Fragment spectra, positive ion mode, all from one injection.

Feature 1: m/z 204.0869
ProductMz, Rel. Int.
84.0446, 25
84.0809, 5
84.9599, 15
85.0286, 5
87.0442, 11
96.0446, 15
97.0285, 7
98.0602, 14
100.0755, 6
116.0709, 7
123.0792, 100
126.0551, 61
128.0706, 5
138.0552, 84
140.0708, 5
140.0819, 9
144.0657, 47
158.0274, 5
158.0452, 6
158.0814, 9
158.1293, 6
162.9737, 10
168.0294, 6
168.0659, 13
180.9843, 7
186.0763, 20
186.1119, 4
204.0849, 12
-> Ion formula C8H14NO5+; adduct and structure open. (p = 1.00). RT 0.5 min.
Peak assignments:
84.0446 C4H6NO+
84.0809 C5H10N+
85.0286 C4H5O2+
87.0442 C4H7O2+
96.0446 C5H6NO+
97.0285 C5H5O2+
98.0602 C5H8NO+
100.0755 C5H10NO+
116.0709 C5H10NO2+
126.0551 C6H8NO2+
128.0706 C6H10NO2+
138.0552 C7H8NO2+
140.0708 C7H10NO2+
144.0657 C6H10NO3+
158.0452 C6H8NO4+
158.0814 C7H12NO3+
168.0659 C8H10NO3+
186.0763 C8H12NO4+
204.0849 C8H14NO5+ (precursor)

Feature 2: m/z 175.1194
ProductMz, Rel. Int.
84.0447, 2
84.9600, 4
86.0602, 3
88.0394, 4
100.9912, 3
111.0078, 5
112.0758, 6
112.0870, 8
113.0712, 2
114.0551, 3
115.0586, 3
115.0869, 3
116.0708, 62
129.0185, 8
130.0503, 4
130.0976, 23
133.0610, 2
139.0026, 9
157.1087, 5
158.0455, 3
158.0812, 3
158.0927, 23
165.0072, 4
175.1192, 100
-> Tentatively Arginine, NC(N)=NCCCC(N)C(=O)O (C6H14N4O2, [M+H]+). (p = 0.55). RT 0.5 min.
Peak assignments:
86.0602 C4H8NO+
88.0394 C3H6NO2+
112.0870 C5H10N3+
114.0551 C5H8NO2+
115.0869 C5H11N2O+
116.0708 C5H10NO2+
130.0976 C5H12N3O+
157.1087 C6H13N4O+
158.0927 C6H12N3O2+
175.1192 C6H15N4O2+ (precursor)
Ranked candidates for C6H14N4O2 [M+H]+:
Arginine, NC(N)=NCCCC(N)C(=O)O 0.55
2-amino-4-[carbamimidoyl(methyl)amino]butanoic acid, CN(CCC(N)C(=O)O)C(=N)N 0.04
other 0.41

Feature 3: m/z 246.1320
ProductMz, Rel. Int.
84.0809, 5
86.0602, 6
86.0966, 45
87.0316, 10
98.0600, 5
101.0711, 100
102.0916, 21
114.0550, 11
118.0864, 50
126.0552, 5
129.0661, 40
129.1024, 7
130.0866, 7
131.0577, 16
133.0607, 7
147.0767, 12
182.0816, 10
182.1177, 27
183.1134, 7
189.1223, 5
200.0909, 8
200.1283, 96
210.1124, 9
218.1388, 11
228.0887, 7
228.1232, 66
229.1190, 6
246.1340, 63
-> Fragments with one fitting formula: 130.0866 C6H12NO2+, 129.1024 C6H13N2O+, 126.0552 C6H8NO2+, 118.0864 C5H12NO2+, 114.0550 C5H8NO2+, 102.0916 C5H12NO+, 101.0711 C4H9N2O+, 86.0966 C5H12N+, 86.0602 C4H8NO+. RT 0.7 min.

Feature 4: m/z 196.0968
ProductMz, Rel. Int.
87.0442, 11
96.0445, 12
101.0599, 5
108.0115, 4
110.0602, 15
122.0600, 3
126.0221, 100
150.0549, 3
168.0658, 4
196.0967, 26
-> Ion formula C10H14NO3+; adduct and structure open. Much of the strong signal is not assigned to this ion. RT 0.7 min.

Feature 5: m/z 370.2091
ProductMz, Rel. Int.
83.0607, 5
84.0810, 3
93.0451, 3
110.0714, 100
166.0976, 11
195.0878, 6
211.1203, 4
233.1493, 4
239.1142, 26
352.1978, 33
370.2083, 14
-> Tentatively CC(C)CC(N)C(=O)NC(C(=O)NC(Cc1cnc[nH]1)C(=O)O)C(C)O or a related isomer (C16H27N5O5, [M+H]+). Class: Polypeptides. (p = 0.51). RT 0.7 min.
Peak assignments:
83.0607 C4H7N2+
110.0714 C5H8N3+
166.0976 C8H12N3O+
195.0878 C8H11N4O2+
239.1142 C10H15N4O3+
352.1978 C16H26N5O4+
370.2083 C16H28N5O5+ (precursor)

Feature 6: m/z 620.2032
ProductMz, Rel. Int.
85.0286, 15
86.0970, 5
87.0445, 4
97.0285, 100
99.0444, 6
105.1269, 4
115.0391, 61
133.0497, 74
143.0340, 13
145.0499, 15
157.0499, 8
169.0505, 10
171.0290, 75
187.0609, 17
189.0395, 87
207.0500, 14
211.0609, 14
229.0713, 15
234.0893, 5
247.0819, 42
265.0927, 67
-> Likely formula C22H34O19 ([M+NH4]+, ion C22H38NO19+). Class: Organooxygen compounds. (p = 0.85). RT 0.7 min.
Peak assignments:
85.0286 C4H5O2+
87.0445 C4H7O2+
97.0285 C5H5O2+
99.0444 C5H7O2+
115.0391 C5H7O3+
133.0497 C5H9O4+
143.0340 C6H7O4+
145.0499 C6H9O4+
157.0499 C7H9O4+
169.0505 C8H9O4+
171.0290 C7H7O5+
187.0609 C8H11O5+
189.0395 C7H9O6+
207.0500 C7H11O7+
211.0609 C10H11O5+
229.0713 C10H13O6+
247.0819 C10H15O7+
265.0927 C10H17O8+
Ranked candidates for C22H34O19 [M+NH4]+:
Ribocitrin, O=C(O)CCC(CC(=O)O)(OC1OC(CO)C(OC2OC(CO)C(O)C2OC2OC(CO)C(O)C2O)C1O)C(=O)O 0.43
O=C(O)CCC(CC(=O)O)(OC1OC(CO)C(OC2OC(CO)C(O)C2O)C1OC1OC(CO)C(O)C1O)C(=O)O 0.11
other 0.46

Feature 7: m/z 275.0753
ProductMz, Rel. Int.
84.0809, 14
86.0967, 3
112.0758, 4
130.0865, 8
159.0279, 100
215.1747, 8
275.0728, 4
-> Tentatively Deoxyinosine, O=c1[nH]cnc2c1ncn2C1CC(O)C(CO)O1 (C10H12N4O4, [M+Na]+). (p = 0.59). RT 0.8 min.
Peak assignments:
84.0809 C5H10N+
112.0758 C6H10NO+
159.0279 C5H4N4NaO+
275.0728 C10H12N4NaO4+ (precursor)
Ranked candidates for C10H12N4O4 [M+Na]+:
Deoxyinosine, O=c1[nH]cnc2c1ncn2C1CC(O)C(CO)O1 0.59
other 0.41

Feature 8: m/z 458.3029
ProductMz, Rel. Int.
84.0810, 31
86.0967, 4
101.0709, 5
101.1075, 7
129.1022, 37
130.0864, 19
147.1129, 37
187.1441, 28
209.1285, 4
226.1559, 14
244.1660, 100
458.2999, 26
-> Fragments with one fitting formula: 147.1129 C6H15N2O2+, 130.0864 C6H12NO2+, 129.1022 C6H13N2O+, 101.1075 C5H13N2+, 101.0709 C4H9N2O+, 84.0810 C5H10N+. Ranked ion formulas (unconfirmed): C26H40N3O4+ (93% of fragment height). RT 0.8 min.

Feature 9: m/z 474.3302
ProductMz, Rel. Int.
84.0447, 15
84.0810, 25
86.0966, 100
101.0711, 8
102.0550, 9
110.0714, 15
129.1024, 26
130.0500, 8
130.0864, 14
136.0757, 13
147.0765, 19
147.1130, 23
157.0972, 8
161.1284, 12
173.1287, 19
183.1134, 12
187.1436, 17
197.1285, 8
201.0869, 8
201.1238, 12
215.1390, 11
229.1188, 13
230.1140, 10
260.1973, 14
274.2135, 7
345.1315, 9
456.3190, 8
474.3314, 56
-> Likely formula C22H43N5O6 ([M+H]+, ion C22H44N5O6+). Class: Polypeptides. (p = 0.90). RT 2.0 min.
Peak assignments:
84.0447 C4H6NO+
84.0810 C5H10N+
86.0966 C5H12N+
101.0711 C4H9N2O+
102.0550 C4H8NO2+
110.0714 C5H8N3+
129.1024 C6H13N2O+
130.0500 C5H8NO3+
130.0864 C6H12NO2+
136.0757 C8H10NO+
147.0765 C5H11N2O3+
147.1130 C6H15N2O2+
157.0972 C7H13N2O2+
161.1284 C7H17N2O2+
173.1287 C8H17N2O2+
183.1134 C9H15N2O2+
187.1436 C9H19N2O2+
197.1285 C10H17N2O2+
201.0869 C8H13N2O4+
201.1238 C9H17N2O3+
215.1390 C10H19N2O3+
229.1188 C10H17N2O4+
230.1140 C9H16N3O4+
260.1973 C12H26N3O3+
274.2135 C13H28N3O3+
456.3190 C22H42N5O5+
474.3314 C22H44N5O6+ (precursor)

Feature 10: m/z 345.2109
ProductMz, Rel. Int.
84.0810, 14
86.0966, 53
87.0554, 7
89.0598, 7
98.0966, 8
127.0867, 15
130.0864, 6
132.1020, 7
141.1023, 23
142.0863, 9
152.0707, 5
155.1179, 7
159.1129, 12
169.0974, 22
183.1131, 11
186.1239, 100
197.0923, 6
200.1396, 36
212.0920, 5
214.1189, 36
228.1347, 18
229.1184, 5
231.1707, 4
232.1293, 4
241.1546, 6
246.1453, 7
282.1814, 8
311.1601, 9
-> Fragments with one fitting formula: 159.1129 C7H15N2O2+, 142.0863 C7H12NO2+, 141.1023 C7H13N2O+, 132.1020 C6H14NO2+, 130.0864 C6H12NO2+, 127.0867 C6H11N2O+, 98.0966 C6H12N+, 89.0598 C4H9O2+, 87.0554 C3H7N2O+, 86.0966 C5H12N+, 84.0810 C5H10N+. RT 2.1 min.

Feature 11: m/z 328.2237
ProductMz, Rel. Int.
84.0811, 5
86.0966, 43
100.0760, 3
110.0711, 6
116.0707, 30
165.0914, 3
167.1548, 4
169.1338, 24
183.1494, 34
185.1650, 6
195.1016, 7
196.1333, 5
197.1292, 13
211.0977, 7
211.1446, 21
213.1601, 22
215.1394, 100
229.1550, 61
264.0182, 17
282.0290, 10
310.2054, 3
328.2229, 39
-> Tentatively Ile-Pro-Val, CCC(C)C(N)C(=O)N1CCCC1C(=O)NC(C(=O)O)C(C)C or a related isomer (C16H29N3O4, [M+H]+). (p = 0.51). RT 2.1 min.
Peak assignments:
84.0811 C5H10N+
86.0966 C5H12N+
110.0711 C5H8N3+
116.0707 C5H10NO2+
169.1338 C9H17N2O+
183.1494 C10H19N2O+
185.1650 C10H21N2O+
195.1016 C11H15O3+
196.1333 C11H18NO2+
197.1292 C10H17N2O2+
211.0977 C11H15O4+
211.1446 C11H19N2O2+
213.1601 C11H21N2O2+
215.1394 C10H19N2O3+
229.1550 C11H21N2O3+
328.2229 C16H30N3O4+ (precursor)
Ranked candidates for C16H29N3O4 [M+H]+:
Ile-Pro-Val, CCC(C)C(N)C(=O)N1CCCC1C(=O)NC(C(=O)O)C(C)C 0.14
Leu-Pro-Val, CC(C)CC(N)C(=O)N1CCCC1C(=O)NC(C(=O)O)C(C)C 0.06
Leu-Val-Pro, CC(C)CC(N)C(=O)NC(C(=O)N1CCCC1C(=O)O)C(C)C 0.03
other 0.77

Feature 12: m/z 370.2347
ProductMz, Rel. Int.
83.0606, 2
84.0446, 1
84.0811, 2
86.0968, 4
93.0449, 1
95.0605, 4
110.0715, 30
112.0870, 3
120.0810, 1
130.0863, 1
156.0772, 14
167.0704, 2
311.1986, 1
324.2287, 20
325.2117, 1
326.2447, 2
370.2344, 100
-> Ion formula probably C18H32N3O5+. Class: Carboxylic acids and derivatives. (p = 0.84). RT 2.1 min.
Peak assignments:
83.0606 C4H7N2+
84.0446 C4H6NO+
84.0811 C5H10N+
86.0968 C5H12N+
93.0449 C5H5N2+
95.0605 C5H7N2+
110.0715 C5H8N3+
112.0870 C5H10N3+
120.0810 C8H10N+
156.0772 C6H10N3O2+
167.0704 C9H11O3+
324.2287 C17H30N3O3+
326.2447 C17H32N3O3+
370.2344 C18H32N3O5+ (precursor)

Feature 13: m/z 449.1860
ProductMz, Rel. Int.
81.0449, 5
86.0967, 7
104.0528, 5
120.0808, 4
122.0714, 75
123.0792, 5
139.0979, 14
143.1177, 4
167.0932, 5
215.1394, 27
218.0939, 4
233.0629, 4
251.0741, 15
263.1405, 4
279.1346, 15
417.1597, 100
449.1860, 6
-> Ion formula probably C21H29N4O5S+. (p = 0.57). RT 2.1 min.
Peak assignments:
81.0449 C4H5N2+
86.0967 C5H12N+
104.0528 C4H10NS+
120.0808 C8H10N+
122.0714 C6H8N3+
139.0979 C6H11N4+
167.0932 C7H11N4O+
215.1394 C10H19N2O3+
251.0741 C13H15O3S+
279.1346 C14H19N2O4+
417.1597 C20H25N4O4S+
449.1860 C21H29N4O5S+ (precursor)

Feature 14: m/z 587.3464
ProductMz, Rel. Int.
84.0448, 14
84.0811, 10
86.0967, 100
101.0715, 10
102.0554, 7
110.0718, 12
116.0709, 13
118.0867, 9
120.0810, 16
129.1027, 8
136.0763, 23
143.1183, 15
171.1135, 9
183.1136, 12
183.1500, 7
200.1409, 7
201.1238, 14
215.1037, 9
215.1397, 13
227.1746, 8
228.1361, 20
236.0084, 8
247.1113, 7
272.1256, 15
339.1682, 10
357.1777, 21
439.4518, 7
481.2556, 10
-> Fragments with one fitting formula: 171.1135 C8H15N2O2+, 143.1183 C7H15N2O+, 136.0763 C8H10NO+, 129.1027 C6H13N2O+, 120.0810 C8H10N+, 118.0867 C5H12NO2+, 116.0709 C5H10NO2+, 110.0718 C5H8N3+, 102.0554 C4H8NO2+, 101.0715 C4H9N2O+, 86.0967 C5H12N+, 84.0811 C5H10N+, 84.0448 C4H6NO+. RT 2.2 min.

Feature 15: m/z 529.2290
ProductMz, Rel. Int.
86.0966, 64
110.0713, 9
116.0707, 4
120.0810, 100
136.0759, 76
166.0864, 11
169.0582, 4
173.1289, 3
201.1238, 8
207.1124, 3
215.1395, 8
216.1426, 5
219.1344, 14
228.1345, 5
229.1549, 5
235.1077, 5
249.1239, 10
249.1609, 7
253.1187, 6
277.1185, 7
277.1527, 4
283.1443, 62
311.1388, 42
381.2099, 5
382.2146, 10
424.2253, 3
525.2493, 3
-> Fragments with one fitting formula: 136.0759 C8H10NO+, 120.0810 C8H10N+, 110.0713 C5H8N3+, 86.0966 C5H12N+. RT 2.2 min.

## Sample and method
Sample origin: Mus musculus
Mass spectrometer: Q Exactive
Preparation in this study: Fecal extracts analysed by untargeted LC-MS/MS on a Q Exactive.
Treatment: vehicle
Medium: normal chow diet
Material: feces
Dataset: BSH diet mouse fecal QE
Tags: bile, bile salt hydrolase, diet, fecal
Repository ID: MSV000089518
